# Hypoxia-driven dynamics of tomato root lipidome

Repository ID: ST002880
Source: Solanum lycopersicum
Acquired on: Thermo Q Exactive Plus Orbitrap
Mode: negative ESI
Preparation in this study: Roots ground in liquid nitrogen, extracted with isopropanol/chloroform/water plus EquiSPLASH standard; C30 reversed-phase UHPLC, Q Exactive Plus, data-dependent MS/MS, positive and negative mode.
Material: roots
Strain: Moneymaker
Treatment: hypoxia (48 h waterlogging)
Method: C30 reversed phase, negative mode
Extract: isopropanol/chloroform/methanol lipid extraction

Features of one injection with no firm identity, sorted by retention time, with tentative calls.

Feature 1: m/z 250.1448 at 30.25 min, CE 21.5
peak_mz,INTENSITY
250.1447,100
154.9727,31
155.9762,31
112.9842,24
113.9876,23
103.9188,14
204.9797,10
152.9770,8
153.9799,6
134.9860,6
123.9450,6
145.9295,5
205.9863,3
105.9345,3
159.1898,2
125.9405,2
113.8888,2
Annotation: Likely inorganic or metal-containing ion. (p = 0.80) The spectrum may be mixed.

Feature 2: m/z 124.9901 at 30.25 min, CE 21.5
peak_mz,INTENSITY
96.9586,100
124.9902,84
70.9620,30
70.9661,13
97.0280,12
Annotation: Likely inorganic or metal-containing ion. A better scan would help confirm this. (p = 0.77)

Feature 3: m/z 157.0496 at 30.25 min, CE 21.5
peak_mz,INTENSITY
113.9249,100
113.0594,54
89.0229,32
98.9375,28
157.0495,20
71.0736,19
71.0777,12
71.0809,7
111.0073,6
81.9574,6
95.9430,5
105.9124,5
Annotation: Likely inorganic or metal-containing ion. A better scan would help confirm this. (p = 0.78) The spectrum may be mixed.

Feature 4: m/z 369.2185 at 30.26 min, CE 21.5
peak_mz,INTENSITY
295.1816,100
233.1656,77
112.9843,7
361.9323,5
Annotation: Best ion formula, uncertain: C22H29N2O3-. A better scan would help confirm this. (p = 0.78).
Fragment ions: m/z 295.1816 C19H23N2O- (loss of C3H6O2) | m/z 233.1656 C14H21N2O-

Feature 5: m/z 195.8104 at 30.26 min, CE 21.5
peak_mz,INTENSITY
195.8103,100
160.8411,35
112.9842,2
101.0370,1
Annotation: Likely inorganic or metal-containing ion. (p = 0.80)

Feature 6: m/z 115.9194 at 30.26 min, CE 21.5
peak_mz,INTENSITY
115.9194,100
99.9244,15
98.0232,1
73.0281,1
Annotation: Likely inorganic or metal-containing ion. (p = 0.80)

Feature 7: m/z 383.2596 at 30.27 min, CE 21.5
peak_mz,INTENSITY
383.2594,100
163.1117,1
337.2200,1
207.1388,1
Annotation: The ion is C25H35O3-. A better scan would help confirm this.

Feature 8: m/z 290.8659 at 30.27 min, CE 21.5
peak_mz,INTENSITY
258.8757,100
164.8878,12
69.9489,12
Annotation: Likely inorganic or metal-containing ion. (p = 0.65)

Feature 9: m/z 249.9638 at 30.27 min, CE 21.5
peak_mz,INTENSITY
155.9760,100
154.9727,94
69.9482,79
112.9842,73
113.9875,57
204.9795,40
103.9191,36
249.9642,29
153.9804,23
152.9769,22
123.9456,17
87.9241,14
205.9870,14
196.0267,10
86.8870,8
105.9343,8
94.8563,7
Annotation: Likely inorganic or metal-containing ion. (p = 0.80) The spectrum may be mixed.

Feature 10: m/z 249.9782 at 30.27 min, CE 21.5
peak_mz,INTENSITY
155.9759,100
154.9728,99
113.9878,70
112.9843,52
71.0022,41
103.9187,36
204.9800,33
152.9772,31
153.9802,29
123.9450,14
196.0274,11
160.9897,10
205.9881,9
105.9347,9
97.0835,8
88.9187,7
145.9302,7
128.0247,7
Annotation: Likely inorganic or metal-containing ion. (p = 0.80) The spectrum may be mixed.

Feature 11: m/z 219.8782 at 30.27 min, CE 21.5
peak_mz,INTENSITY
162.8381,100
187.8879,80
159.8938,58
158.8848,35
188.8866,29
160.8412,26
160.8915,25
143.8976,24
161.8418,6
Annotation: Likely inorganic or metal-containing ion. (p = 0.80)

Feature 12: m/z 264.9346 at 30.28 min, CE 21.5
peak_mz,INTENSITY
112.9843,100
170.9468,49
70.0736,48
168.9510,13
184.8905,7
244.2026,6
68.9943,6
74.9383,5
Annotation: Likely inorganic or metal-containing ion. (p = 0.80)

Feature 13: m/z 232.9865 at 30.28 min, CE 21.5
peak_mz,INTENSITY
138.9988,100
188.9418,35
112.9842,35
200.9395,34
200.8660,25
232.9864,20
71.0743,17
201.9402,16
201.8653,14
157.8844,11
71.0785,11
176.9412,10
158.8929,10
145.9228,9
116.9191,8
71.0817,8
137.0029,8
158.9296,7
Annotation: Likely inorganic or metal-containing ion. (p = 0.80) The spectrum may be mixed.

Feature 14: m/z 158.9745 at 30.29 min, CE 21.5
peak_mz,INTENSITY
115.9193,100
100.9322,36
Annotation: Likely inorganic or metal-containing ion. (p = 0.80)

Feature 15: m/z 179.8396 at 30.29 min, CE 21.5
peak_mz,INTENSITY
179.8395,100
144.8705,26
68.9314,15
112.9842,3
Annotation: Likely inorganic or metal-containing ion. (p = 0.80)

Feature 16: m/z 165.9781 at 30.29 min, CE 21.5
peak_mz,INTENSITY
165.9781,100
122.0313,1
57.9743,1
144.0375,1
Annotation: Likely inorganic or metal-containing ion. A better scan would help confirm this. (p = 0.78)

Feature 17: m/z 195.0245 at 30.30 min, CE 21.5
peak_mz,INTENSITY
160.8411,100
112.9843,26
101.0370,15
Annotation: Likely inorganic or metal-containing ion. (p = 0.80) The spectrum may be mixed.

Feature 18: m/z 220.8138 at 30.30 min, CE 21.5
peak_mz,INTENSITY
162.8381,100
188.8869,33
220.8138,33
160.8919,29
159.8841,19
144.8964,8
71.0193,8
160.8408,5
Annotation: Likely inorganic or metal-containing ion. (p = 0.80)

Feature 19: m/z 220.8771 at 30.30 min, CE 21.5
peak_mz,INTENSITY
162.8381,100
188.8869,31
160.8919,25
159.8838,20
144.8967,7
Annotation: Likely inorganic or metal-containing ion. (p = 0.80) The spectrum may be mixed.

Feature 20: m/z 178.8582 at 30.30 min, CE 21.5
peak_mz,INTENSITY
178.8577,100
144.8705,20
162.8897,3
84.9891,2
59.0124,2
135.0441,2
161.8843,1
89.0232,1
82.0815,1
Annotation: Likely inorganic or metal-containing ion. A better scan would help confirm this. (p = 0.78)

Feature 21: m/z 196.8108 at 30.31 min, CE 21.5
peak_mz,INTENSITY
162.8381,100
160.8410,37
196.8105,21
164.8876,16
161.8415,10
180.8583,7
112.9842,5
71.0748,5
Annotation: Likely inorganic or metal-containing ion. (p = 0.80) The spectrum may be mixed.

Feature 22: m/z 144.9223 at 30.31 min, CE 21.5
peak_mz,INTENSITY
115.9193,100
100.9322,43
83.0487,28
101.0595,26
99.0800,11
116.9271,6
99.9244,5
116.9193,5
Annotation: Likely inorganic or metal-containing ion. (p = 0.80)

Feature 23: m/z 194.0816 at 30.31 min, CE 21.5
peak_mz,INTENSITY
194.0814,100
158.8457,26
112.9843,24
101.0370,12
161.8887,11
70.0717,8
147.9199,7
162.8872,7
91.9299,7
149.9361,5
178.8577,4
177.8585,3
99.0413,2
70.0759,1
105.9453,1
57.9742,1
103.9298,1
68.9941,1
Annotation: Likely inorganic or metal-containing ion. A better scan would help confirm this. (p = 0.78) The spectrum may be mixed.

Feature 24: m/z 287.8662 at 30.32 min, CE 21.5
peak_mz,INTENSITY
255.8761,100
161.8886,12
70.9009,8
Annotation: Likely inorganic or metal-containing ion. A better scan would help confirm this. (p = 0.78)

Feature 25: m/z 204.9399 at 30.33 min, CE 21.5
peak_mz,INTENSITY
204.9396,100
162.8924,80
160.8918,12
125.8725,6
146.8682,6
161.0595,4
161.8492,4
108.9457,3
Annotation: Likely inorganic or metal-containing ion. (p = 0.80)
